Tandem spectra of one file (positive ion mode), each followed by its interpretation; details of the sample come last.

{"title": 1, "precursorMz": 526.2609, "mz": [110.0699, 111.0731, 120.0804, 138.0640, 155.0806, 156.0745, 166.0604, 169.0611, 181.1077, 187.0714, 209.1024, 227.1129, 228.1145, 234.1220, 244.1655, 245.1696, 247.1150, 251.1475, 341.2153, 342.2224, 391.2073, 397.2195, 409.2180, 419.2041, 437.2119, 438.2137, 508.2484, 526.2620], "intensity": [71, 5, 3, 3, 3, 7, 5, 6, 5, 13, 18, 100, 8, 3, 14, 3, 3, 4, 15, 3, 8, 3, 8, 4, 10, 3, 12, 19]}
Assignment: Losses from the precursor: H2O to 508.2484. [M+H]+ of C22H35N7O8; a weak lead is CC(C)CC(NC(=O)CNC(=O)C(N)CCC(=O)O)C(=O)NC(Cc1cnc[nH]1)C(=O)NC(C)C(=O)O or something close to it. Estimated probability 0.52. tR 2.5 min.
Possible structures for C22H35N7O8 [M+H]+ (probability): CC(C)CC(NC(=O)CNC(=O)C(N)CCC(=O)O)C(=O)NC(Cc1cnc[nH]1)C(=O)NC(C)C(=O)O (24%); CCC(C)C(NC(=O)CNC(=O)C(N)CCC(=O)O)C(=O)NC(Cc1cnc[nH]1)C(=O)NC(C)C(=O)O (in silico) (3%); none of these (73%)

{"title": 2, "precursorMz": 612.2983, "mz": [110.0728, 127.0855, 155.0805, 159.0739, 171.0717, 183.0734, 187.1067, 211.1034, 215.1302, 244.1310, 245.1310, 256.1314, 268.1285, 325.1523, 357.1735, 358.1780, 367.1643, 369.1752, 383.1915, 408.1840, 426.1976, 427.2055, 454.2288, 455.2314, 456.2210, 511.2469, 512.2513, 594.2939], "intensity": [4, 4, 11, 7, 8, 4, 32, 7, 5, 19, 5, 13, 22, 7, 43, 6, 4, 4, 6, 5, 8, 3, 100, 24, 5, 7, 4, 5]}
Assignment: Fragment formulas: 256.1314 C16H18NO2+, 244.1310 C15H18NO2+, 187.1067 C8H15N2O3+, 155.0805 C7H11N2O2+. Tentative composition C26H42N7O10+. Estimated probability 0.68. tR 2.6 min.

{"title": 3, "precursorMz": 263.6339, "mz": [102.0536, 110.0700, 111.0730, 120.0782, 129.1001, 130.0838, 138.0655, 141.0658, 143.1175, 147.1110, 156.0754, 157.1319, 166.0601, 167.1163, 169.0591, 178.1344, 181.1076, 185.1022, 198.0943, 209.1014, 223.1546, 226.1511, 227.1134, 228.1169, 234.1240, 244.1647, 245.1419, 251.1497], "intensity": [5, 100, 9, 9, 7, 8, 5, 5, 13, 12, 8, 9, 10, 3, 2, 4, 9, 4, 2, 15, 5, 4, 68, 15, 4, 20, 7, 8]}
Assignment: No confident formula. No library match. tR 2.7 min.

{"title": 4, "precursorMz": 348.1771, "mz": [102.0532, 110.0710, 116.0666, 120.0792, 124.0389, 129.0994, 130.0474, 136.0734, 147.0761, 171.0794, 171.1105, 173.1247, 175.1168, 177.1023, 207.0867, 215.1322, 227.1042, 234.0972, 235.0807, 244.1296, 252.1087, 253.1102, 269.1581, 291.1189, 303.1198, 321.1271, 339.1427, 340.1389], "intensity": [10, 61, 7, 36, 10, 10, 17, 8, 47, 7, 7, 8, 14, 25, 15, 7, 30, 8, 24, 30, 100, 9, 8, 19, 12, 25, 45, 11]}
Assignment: By mass alone: 124.0389 C6H6NO2+, 120.0792 C8H10N+, 102.0532 C4H8NO2+. No confident formula. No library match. tR 2.7 min.

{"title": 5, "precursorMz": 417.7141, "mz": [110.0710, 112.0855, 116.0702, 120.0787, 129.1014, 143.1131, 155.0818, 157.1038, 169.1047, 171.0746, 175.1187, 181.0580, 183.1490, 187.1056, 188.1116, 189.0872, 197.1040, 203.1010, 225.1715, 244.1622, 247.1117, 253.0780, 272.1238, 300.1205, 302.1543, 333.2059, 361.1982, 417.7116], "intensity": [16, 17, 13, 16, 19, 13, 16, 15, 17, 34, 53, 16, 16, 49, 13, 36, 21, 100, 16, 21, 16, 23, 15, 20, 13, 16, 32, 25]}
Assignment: By mass alone: 171.0746 C7H11N2O3+, 116.0702 C5H10NO2+, 112.0855 C5H10N3+. No confident formula. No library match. tR 2.7 min.

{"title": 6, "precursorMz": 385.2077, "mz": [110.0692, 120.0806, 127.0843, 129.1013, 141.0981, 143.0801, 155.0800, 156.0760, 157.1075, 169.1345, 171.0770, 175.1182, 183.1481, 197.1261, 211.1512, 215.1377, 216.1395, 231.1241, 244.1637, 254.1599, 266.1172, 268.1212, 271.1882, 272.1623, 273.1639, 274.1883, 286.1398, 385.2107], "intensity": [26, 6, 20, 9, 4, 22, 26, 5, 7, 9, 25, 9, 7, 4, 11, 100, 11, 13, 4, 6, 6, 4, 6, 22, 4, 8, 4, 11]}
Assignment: Fragments: 215.1377 C10H19N2O3+, 155.0800 C7H11N2O2+, 143.0801 C6H11N2O2+. Tentative composition C17H29N4O6+. Estimated probability 0.56. tR 2.7 min.

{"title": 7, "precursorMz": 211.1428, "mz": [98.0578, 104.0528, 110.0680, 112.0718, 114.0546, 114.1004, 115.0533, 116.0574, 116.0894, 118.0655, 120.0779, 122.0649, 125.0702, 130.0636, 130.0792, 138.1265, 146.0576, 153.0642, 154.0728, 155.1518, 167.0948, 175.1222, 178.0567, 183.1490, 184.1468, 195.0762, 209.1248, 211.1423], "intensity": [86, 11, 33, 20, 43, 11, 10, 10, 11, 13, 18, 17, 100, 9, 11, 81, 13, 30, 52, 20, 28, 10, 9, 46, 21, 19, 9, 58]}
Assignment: The ion is C11H19N2O2+. This scan alone may not settle the call. tR 2.8 min.

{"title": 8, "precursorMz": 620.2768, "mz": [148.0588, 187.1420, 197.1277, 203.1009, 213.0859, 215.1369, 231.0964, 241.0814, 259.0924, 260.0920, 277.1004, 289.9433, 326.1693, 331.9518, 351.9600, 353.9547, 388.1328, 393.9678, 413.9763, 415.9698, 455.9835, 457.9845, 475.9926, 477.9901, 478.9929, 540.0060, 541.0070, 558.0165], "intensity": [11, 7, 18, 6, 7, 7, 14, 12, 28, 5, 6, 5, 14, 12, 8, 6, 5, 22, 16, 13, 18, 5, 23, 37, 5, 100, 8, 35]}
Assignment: Likely formula C25H41N5O13 ([M+H]+, ion C25H42N5O13+). Much of the strong signal is not assigned to this ion. tR 2.8 min.

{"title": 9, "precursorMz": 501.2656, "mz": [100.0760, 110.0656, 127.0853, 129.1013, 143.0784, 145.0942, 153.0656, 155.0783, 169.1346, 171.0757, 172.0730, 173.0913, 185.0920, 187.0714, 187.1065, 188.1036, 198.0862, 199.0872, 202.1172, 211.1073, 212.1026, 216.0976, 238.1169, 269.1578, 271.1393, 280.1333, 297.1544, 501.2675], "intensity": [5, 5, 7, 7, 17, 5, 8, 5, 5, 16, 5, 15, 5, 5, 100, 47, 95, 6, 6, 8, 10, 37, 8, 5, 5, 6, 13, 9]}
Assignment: Peaks explained: 198.0862 C8H12N3O3+, 187.1065 C8H15N2O3+, 173.0913 C7H13N2O3+, 171.0757 C7H11N2O3+. Tentative composition C21H37N6O8+. Estimated probability 0.55. tR 2.8 min.

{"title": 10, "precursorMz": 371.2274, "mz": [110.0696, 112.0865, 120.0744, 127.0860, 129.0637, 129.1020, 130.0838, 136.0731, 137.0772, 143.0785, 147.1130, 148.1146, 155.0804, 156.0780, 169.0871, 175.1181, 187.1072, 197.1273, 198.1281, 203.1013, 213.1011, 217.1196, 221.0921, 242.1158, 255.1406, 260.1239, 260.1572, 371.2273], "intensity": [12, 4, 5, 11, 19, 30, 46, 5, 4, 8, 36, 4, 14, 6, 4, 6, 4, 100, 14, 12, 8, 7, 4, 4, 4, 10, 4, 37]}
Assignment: Peaks explained: 203.1013 C8H15N2O4+, 197.1273 C10H17N2O2+, 155.0804 C7H11N2O2+, 129.1020 C6H13N2O+, 127.0860 C6H11N2O+, 110.0696 C5H8N3+. Likely formula C17H30N4O5 ([M+H]+, ion C17H31N4O5+). Estimated probability 0.82. tR 2.8 min.
Possible structures for C17H30N4O5 [M+H]+ (probability): Pyroglutamylisoleucyllysine, CCC(C)C(NC(=O)C1CCC(=O)N1)C(=O)NC(CCCCN)C(=O)O (11%); PyroGlu-Leu-Lys, CC(C)CC(NC(=O)C1CCC(=O)N1)C(=O)NC(CCCCN)C(=O)O (11%); none of these (78%)

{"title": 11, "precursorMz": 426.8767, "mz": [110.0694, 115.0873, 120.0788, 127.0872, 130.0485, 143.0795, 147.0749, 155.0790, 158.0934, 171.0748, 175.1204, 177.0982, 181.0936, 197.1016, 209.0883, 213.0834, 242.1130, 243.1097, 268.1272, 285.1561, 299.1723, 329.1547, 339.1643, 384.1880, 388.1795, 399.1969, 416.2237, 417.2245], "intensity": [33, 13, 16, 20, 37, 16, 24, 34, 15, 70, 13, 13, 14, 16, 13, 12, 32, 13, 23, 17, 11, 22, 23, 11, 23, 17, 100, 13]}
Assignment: By mass alone: 171.0748 C7H11N2O3+, 147.0749 C5H11N2O3+, 130.0485 C5H8NO3+. No confident formula. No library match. tR 2.8 min.

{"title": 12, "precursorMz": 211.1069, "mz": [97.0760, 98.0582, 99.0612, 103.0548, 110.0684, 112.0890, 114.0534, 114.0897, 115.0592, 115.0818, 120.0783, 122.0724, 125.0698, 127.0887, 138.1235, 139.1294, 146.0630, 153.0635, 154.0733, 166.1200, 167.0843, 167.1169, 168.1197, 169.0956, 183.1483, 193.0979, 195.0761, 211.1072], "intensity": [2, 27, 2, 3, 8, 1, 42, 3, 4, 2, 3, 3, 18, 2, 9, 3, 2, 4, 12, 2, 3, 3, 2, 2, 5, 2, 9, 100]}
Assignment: Fragments: 195.0761 C9H11N2O3+, 125.0698 C6H9N2O+, 114.0534 C5H8NO2+, 98.0582 C5H8NO+. Likely formula C10H14N2O3 ([M+H]+, ion C10H15N2O3+). Estimated probability 0.76. tR 2.8 min.
Possible structures for C10H14N2O3 [M+H]+ (probability): Cyclic-Pro-hyp, O=C1C2CC(O)CN2C(=O)C2CCCN12 (36%); none of these (64%)

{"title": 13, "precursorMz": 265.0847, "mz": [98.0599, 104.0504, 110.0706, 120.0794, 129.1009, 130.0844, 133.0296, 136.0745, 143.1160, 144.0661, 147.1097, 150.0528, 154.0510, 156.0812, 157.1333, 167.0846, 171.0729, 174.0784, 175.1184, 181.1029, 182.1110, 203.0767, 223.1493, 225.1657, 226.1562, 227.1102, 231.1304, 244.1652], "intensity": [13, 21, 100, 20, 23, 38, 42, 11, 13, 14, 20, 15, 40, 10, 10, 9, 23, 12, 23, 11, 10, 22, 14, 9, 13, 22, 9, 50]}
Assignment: The ion is C9H17N2O5S+. This scan alone may not settle the call. tR 2.8 min.

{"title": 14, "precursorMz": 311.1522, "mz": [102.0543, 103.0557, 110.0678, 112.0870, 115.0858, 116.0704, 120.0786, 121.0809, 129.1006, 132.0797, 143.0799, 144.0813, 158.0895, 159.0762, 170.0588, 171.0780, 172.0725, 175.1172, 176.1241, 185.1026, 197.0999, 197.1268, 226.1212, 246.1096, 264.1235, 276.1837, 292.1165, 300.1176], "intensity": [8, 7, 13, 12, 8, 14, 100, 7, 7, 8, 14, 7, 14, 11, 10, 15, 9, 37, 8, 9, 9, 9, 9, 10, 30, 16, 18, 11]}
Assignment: By mass alone: 143.0799 C6H11N2O2+, 132.0797 C9H10N+, 116.0704 C5H10NO2+, 115.0858 C5H11N2O+, 102.0543 C4H8NO2+. No confident formula. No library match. tR 2.8 min.

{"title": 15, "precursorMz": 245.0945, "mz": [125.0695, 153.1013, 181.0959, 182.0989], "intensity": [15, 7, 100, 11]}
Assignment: Peaks explained: 181.0959 C9H13N2O2+, 153.1013 C8H13N2O+, 125.0695 C6H9N2O+. [M+H]+ of C10H16N2O3S; a weak lead is Cyclo(L-Pro-OMet), C[S+]([O-])CCC1NC(=O)C2CCCN2C1=O or something close to it. Estimated probability 0.63. tR 2.8 min.
Possible structures for C10H16N2O3S [M+H]+ (probability): Cyclo(L-Pro-OMet), C[S+]([O-])CCC1NC(=O)C2CCCN2C1=O (63%); none of these (37%)

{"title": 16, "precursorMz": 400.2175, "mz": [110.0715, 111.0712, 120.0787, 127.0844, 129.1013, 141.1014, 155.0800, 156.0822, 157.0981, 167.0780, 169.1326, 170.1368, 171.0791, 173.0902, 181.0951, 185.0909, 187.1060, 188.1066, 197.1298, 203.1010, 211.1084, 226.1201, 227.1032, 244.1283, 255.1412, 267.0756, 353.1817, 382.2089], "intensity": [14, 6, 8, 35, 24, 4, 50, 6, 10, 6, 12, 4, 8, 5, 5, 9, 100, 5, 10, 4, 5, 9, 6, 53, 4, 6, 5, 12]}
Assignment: Main product ions: 244.1283 C10H18N3O4+, 187.1060 C8H15N2O3+, 155.0800 C7H11N2O2+, 129.1013 C6H13N2O+. Likely formula C17H29N5O6 ([M+H]+, ion C17H30N5O6+). Estimated probability 0.88. tR 2.9 min.

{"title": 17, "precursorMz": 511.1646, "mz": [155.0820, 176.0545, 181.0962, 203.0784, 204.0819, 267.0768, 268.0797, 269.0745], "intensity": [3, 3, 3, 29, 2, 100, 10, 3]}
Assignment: Tentative composition C20H32N4NaO6S2+. Class: Carboxylic acids and derivatives. Estimated probability 0.88. tR 2.9 min.

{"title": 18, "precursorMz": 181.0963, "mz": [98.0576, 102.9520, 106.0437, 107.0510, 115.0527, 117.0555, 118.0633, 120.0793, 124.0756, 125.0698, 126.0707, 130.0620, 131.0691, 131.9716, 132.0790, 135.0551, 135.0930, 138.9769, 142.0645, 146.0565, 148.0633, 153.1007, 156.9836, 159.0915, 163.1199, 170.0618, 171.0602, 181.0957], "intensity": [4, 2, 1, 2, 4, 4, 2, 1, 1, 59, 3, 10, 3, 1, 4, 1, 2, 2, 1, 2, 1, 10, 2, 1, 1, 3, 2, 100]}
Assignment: Losses from the precursor: CO to 153.1007. Tentative composition C9H13N2O2+. This scan alone may not settle the call. Estimated probability 0.86. tR 2.9 min.

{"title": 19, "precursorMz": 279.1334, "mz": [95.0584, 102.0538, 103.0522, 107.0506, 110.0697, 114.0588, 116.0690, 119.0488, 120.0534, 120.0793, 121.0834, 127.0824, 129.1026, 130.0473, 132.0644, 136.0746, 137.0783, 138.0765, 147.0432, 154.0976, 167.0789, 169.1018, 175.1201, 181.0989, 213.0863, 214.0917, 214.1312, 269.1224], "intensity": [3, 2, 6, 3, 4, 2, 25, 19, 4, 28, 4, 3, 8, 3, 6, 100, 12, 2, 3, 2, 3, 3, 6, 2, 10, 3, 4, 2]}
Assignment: Peaks explained: 136.0746 C8H10NO+, 120.0793 C8H10N+. [M+H]+ of C14H18N2O4; a weak lead is tyrosyl-proline, NC(Cc1ccc(O)cc1)C(=O)N1CCCC1C(=O)O or something close to it. Estimated probability 0.52. tR 2.9 min.
Possible structures for C14H18N2O4 [M+H]+ (probability): tyrosyl-proline, NC(Cc1ccc(O)cc1)C(=O)N1CCCC1C(=O)O (52%); none of these (48%)

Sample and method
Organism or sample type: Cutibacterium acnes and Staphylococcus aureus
Mass spectrometer: maXis
This injection: strain: KPA171202 and JE2; method: C18 reversed phase, ESI positive, maXis Q-TOF; medium: BHI liquid medium; treatment: coculture; setting: anaerobic culture; material: culture supernatant XAD16 extract
Title: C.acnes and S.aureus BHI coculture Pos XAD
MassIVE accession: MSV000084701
